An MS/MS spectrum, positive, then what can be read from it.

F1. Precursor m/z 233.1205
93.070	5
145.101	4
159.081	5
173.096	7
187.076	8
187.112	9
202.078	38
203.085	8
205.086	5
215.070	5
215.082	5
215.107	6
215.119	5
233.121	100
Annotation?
Best ion formula, uncertain: C11H21O3S+. The call may need more than this one scan. RT = 3.2 min

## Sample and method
Listed for the study as a whole: Synechococcus, environmental samples
Acquired on: Orbitrap Exploris 480
Material: DOM extract with high algal extract (45 ug)
Method: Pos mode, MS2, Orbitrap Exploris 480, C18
Study: DOM Interlab Ring Trial LCMS - Lab 26
